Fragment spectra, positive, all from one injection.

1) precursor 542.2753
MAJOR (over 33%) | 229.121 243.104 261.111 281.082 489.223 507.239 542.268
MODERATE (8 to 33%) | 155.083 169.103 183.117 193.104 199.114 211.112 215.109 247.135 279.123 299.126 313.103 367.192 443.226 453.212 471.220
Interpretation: Tentative composition C30H40NO8+. Estimated probability 0.83. Observed at 4.1 min.
Peak formulas, by exact mass: 183.117 = C14H15+ | 211.112 = C15H15O+ | 229.121 = C15H17O2+ | 243.104 = C15H15O3+ | 261.111 = C15H17O4+ | 279.123 = C15H19O5+ | 281.082 = C17H13O4+ | 299.126 = C18H19O4+ | 367.192 = C23H27O4+ loss of C7H13NO4 | 471.220 = C30H31O5+ loss of H9NO3 | 507.239 = C30H35O7+ loss of H2O + NH3

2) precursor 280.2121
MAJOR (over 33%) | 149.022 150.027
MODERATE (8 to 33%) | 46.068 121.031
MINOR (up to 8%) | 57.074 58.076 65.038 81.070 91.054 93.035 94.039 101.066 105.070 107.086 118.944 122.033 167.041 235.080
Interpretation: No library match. No formula scored well. Observed at 4.1 min.

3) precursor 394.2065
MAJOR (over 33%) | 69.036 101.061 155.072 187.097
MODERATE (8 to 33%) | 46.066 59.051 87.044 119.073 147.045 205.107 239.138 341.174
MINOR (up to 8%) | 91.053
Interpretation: Tentative composition C17H32NO9+. Estimated probability 0.57. Observed at 4.2 min.
Peak formulas, by exact mass: 87.044 = C4H7O2+ | 101.061 = C5H9O2+ | 147.045 = C9H7O2+ | 187.097 = C9H15O4+ | 205.107 = C9H17O5+ loss of C8H15NO4

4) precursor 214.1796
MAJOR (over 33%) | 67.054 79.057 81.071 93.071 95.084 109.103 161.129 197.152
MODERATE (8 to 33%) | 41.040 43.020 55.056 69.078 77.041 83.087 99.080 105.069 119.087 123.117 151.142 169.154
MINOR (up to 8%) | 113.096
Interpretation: Ion formula C12H24NO2+; adduct and structure open. A better scan would help confirm this. Observed at 4.3 min.

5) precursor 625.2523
MAJOR (over 33%) | 307.096 325.106 351.086 462.195 625.247
MODERATE (8 to 33%) | 121.064 265.088 279.097 293.079 308.065 323.082 488.185
MINOR (up to 8%) | 137.062 138.090 183.117 233.057 292.074 293.104 297.104 308.106 351.112 462.169
Interpretation: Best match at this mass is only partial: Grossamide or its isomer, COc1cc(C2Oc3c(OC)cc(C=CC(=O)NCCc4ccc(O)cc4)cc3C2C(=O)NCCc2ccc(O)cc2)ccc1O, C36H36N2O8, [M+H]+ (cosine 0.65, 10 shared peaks). No formula scored well. Observed at 4.3 min.

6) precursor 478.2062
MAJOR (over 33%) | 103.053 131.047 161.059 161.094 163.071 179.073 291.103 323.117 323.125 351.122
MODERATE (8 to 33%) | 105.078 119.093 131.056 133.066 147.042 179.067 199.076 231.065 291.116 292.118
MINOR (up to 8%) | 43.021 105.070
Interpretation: Tentative composition C24H32NO9+. This ion alone may not settle the call. Much of the strong signal is not assigned to this ion. Observed at 4.4 min.

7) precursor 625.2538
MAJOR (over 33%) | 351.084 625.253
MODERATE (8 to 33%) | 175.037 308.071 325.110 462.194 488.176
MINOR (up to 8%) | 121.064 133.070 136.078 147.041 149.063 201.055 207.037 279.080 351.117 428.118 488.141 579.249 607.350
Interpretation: [M+H]+ of C36H36N2O8; probably Grossamide or its isomer, COc1cc(C2Oc3c(OC)cc(C=CC(=O)NCCc4ccc(O)cc4)cc3C2C(=O)NCCc2ccc(O)cc2)ccc1O or a near isomer. A better scan would help confirm this. Estimated probability 0.75. Observed at 4.5 min.
Chance of each structure for C36H36N2O8 [M+H]+: Grossamide or its isomer, COc1cc(C2Oc3c(OC)cc(C=CC(=O)NCCc4ccc(O)cc4)cc3C2C(=O)NCCc2ccc(O)cc2)ccc1O (30%) | COc1cc(C=C(C(=O)NCCc2ccc(O)cc2)C(=Cc2ccc(O)c(OC)c2)C(=O)NCCc2ccc(O)cc2)ccc1O (4%) | COc1cc(O)cc(C2Oc3c(OC)cc(C=CC(=O)NCCc4ccc(O)cc4)cc3C2C(=O)NCCc2ccc(O)cc2)c1 (3%) | something else (63%)
Peak formulas, by exact mass: 121.064 = C8H9O+ | 147.041 = C4H7N2O4+ | 175.037 = C5H7N2O5+ | 201.055 = C12H9O3+ | 279.080 = C21H11O+ | 351.084 = C15H15N2O8+ | 625.253 = precursor

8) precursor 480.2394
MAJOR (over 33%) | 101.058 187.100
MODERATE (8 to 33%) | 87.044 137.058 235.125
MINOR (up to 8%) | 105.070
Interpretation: Tentative composition C21H38NO11+. A better scan would help confirm this. Estimated probability 0.84. Observed at 4.5 min.
Peak formulas, by exact mass: 87.044 = C4H7O2+ | 105.070 = C8H9+

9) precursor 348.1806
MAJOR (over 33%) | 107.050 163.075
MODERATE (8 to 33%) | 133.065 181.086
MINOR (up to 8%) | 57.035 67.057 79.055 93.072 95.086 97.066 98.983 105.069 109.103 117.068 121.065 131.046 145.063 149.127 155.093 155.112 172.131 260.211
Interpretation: [M+NH4]+ of C19H22O5; best candidate, uncertain: OCC(O)COc1ccc(Cc2ccc(OCC3CO3)cc2)cc1. Class: Benzene and substituted derivatives. Estimated probability 0.61. Observed at 4.6 min.
Chance of each structure for C19H22O5 [M+NH4]+: OCC(O)COc1ccc(Cc2ccc(OCC3CO3)cc2)cc1 (61%) | something else (39%)
Peak formulas, by exact mass: 105.069 = C8H9+ | 107.050 = C7H7O+ | 133.065 = C9H9O+ | 163.075 = C10H11O2+ loss of C9H15NO3 | 181.086 = C10H13O3+ loss of C9H13NO2

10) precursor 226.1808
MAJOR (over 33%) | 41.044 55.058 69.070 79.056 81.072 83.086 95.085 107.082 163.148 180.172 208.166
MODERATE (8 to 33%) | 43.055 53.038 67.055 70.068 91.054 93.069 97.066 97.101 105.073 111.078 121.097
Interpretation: Ion formula C13H24NO2+; adduct and structure open. A better scan would help confirm this. Observed at 4.9 min.

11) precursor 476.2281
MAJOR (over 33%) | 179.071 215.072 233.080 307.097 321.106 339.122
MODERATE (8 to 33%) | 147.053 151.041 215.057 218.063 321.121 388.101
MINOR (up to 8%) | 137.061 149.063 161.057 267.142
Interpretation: Tentative composition C25H34NO8+. Much of the strong signal is not assigned to this ion. Observed at 4.9 min.

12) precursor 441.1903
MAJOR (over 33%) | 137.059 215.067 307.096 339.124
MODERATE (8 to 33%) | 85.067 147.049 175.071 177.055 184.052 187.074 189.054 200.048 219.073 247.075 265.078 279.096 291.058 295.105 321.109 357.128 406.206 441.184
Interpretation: Tentatively COc1cc(C2Oc3c(OC)cc(C=CC=O)cc3C2COC(=O)CC(C)C)ccc1O or a related isomer (C25H28O7, [M+H]+). Estimated probability 0.51. Observed at 5.0 min.
Chance of each structure for C25H28O7 [M+H]+: COc1cc(C2Oc3c(OC)cc(C=CC=O)cc3C2COC(=O)CC(C)C)ccc1O (43%) | something else (57%)
Peak formulas, by exact mass: 137.059 = C8H9O2+ | 177.055 = C10H9O3+ | 187.074 = C12H11O2+ | 189.054 = C11H9O3+ | 247.075 = C17H11O2+ loss of C8H18O5 | 307.096 = C19H15O4+ loss of C6H14O3 | 339.124 = C20H19O5+ loss of C5H10O2

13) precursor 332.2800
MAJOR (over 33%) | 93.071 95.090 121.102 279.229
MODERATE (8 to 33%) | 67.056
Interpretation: Tentative composition C18H38NO4+. Estimated probability 0.51. Observed at 5.0 min.
Peak formulas, by exact mass: 93.071 = C7H9+ | 121.102 = C9H13+

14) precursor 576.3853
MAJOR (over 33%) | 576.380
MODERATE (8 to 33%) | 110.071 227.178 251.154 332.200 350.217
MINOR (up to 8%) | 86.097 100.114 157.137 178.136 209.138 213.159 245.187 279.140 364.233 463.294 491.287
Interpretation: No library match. Tentative formulas, best first: C28H54N3O9+, score 0.11. Small ions: 86.097 C5H12N+. Observed at 5.0 min.

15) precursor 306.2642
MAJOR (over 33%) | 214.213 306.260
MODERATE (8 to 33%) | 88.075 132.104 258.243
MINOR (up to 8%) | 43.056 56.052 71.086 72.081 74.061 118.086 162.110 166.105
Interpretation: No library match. No formula scored well. Small ions: 118.086 C5H12NO2+, 88.075 C4H10NO+, 72.081 C4H10N+, 71.086 C5H11+. Observed at 5.0 min.

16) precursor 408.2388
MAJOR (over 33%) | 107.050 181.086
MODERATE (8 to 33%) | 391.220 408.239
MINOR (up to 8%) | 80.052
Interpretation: Tentative composition C22H34NO6+. Estimated probability 0.85. Observed at 5.0 min.
Peak formulas, by exact mass: 107.050 = C7H7O+ | 181.086 = C10H13O3+ | 408.239 = precursor

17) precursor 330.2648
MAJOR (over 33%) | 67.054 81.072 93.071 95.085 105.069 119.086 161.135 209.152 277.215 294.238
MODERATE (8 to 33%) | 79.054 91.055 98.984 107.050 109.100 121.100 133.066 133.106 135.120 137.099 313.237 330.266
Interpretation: Tentative composition C18H36NO4+. A better scan would help confirm this. Estimated probability 0.90. Observed at 5.0 min.
Peak formulas, by exact mass: 67.054 = C5H7+ | 79.054 = C6H7+ | 91.055 = C7H7+ | 93.071 = C7H9+ | 95.085 = C7H11+ | 105.069 = C8H9+ | 107.050 = C7H7O+ | 109.100 = C8H13+ | 119.086 = C9H11+ | 121.100 = C9H13+ | 133.066 = C9H9O+ loss of C9H27NO3 | 277.215 = C18H29O2+ loss of 2 H2O + NH3 | 313.237 = C18H33O4+ loss of NH3 | 330.266 = precursor

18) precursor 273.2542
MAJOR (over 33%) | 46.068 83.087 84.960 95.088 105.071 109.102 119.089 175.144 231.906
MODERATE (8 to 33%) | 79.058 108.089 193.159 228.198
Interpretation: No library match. No formula scored well. Losses from the precursor: C2H7N to 228.198. Small ions: 109.102 C8H13+. Observed at 5.1 min.

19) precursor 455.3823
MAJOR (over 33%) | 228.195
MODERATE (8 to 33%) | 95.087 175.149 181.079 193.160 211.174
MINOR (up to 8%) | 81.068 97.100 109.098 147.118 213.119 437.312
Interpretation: The ion at 228.195 would be the monomer if this is a proton-bound dimer. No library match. Tentative formulas, best first: C26H51N2O4+, score 0.18. Observed at 5.1 min.

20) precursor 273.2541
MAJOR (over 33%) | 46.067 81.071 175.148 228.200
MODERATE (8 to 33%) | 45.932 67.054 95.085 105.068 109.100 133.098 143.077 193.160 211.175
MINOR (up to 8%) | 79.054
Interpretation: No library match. No formula scored well. Small ions: 95.085 C7H11+, 81.071 C6H9+. Observed at 5.2 min.

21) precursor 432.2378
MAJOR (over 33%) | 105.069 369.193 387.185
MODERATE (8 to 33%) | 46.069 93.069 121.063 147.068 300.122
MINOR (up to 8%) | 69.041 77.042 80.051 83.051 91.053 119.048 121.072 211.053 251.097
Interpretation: Tentative composition C24H34NO6+. A better scan would help confirm this. Estimated probability 0.83. Observed at 5.2 min.
Peak formulas, by exact mass: 93.069 = C7H9+ | 105.069 = C8H9+ | 300.122 = C17H18NO4+ loss of C7H16O2

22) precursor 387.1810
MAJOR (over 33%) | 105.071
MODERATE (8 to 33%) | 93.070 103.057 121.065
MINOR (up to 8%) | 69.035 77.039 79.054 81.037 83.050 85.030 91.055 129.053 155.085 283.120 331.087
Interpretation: Likely formula C22H26O6 ([M+H]+, ion C22H27O6+). Estimated probability 0.90. Observed at 5.2 min.
Chance of each structure for C22H26O6 [M+H]+: Cc1ccc(C2OC3COC(c4ccc(C)cc4)OC3C(C(O)CO)O2)cc1 (51%) | Cc1ccc(C2OCC(C3OC(c4ccc(C)cc4)OC3C(O)CO)O2)cc1 (5%) | Cc1ccc(C2OCC(C(O)C(O)C3COC(c4ccc(C)cc4)O3)O2)cc1 (4%) | something else (40%)
Peak formulas, by exact mass: 77.039 = C6H5+ | 79.054 = C6H7+ | 93.070 = C7H9+ | 105.071 = C8H9+ | 121.065 = C8H9O+

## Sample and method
Instrument: TripleTOF 5600
Run type: pooled QC
Method: positive mode, TripleTOF 5600
Title: Nitrogen deposition soil samples
Accession: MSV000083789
